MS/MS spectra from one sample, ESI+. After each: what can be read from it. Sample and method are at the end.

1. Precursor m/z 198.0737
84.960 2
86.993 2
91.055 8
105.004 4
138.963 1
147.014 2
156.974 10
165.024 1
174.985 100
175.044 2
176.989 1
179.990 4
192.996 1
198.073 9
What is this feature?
The ion is C7H13NNaO4+. This ion alone may not settle the call. Much of the strong signal is not assigned to this ion. It comes off at 0.6 min.

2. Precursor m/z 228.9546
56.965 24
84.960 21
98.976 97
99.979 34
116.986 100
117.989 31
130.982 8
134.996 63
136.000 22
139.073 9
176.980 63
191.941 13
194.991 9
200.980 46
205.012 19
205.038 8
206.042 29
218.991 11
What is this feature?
Reads as inorganic or metal-containing ion. Confidence 0.80. It comes off at 0.6 min.

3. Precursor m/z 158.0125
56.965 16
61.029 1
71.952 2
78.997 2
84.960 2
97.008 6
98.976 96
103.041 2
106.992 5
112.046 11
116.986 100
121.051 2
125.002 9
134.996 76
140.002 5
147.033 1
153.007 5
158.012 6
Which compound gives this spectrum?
Reads as calcium adduct ion (CaC4H8NO3+). Confidence 0.91. It comes off at 0.6 min.

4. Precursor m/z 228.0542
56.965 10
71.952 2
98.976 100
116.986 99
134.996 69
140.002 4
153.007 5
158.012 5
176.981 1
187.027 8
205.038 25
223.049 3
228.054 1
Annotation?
Reads as calcium adduct ion (CaC8H14NO4+). Confidence 0.91. It comes off at 0.6 min.

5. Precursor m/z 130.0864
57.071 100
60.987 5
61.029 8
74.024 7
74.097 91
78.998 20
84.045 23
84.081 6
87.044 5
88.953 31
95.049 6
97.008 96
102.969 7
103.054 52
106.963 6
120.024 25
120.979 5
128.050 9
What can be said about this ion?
Ion C6H12NO2+, likely [M+H]+ of C6H11NO2; structure open. It comes off at 0.6 min.

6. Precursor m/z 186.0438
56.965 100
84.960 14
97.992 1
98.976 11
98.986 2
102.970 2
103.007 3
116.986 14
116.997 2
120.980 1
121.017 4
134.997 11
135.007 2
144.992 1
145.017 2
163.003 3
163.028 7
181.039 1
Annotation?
Reads as calcium adduct ion (CaC6H12NO3+). Confidence 0.90. It comes off at 0.6 min.

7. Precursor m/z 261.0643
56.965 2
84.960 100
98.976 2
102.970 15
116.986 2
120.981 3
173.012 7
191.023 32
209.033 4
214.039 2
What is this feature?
Reads as calcium adduct ion (CaC9H17O6+). Confidence 0.92. It comes off at 0.6 min.

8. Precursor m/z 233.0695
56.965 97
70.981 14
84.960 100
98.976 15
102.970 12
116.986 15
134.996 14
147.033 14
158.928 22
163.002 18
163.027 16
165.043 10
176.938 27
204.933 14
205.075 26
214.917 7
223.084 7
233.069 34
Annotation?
Reads as calcium adduct ion (CaC8H17O5+). Confidence 0.68. It comes off at 0.6 min.

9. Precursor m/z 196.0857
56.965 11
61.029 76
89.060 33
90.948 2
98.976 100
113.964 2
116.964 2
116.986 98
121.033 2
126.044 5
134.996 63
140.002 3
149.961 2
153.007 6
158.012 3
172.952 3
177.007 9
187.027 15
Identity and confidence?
Reads as calcium adduct ion (CaC5H18NO4+). Confidence 0.63. It comes off at 0.6 min.

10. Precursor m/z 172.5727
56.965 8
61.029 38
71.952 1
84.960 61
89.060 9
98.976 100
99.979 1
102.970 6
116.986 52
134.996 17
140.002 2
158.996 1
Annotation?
Reads as inorganic or metal-containing ion. A better scan would help confirm this. Confidence 0.78. It comes off at 0.6 min.

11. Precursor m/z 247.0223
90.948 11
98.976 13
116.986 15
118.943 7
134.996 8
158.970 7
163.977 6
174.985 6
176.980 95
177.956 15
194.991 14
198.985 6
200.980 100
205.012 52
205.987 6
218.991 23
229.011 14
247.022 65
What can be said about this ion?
Reads as inorganic or metal-containing ion. Confidence 0.80. It comes off at 0.6 min.

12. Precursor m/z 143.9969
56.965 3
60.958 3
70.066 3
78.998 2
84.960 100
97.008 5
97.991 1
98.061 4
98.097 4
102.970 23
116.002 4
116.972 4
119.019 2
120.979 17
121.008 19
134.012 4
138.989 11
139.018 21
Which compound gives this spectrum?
Reads as calcium adduct ion (CaC4H5N2Na+). Confidence 0.80. It comes off at 0.6 min.

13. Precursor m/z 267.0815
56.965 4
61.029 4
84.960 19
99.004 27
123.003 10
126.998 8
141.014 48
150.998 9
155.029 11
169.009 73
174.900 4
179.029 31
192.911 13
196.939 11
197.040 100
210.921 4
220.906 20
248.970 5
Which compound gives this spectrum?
Ranked ion formulas (unconfirmed): C10H20O4PS+, score 0.15. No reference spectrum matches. It comes off at 0.6 min.

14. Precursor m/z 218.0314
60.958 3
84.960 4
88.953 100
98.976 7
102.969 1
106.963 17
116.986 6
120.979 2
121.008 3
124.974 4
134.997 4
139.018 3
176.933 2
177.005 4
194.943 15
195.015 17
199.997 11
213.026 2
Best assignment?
Reads as inorganic or metal-containing ion. Confidence 0.80. It comes off at 0.7 min.

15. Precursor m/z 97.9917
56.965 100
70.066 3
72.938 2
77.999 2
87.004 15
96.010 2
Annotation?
Reads as inorganic or metal-containing ion. A better scan would help confirm this. Confidence 0.73. It comes off at 0.7 min.

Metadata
Instrument: Q Exactive Plus
Setting: city: Oak Ridge
State: TN
Method: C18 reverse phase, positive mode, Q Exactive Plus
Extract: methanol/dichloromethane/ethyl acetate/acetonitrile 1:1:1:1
Material: backyard soil
Data set: Universtiy of Oklahoma USA soils 2019
Keywords: soil, citizen science
Accession: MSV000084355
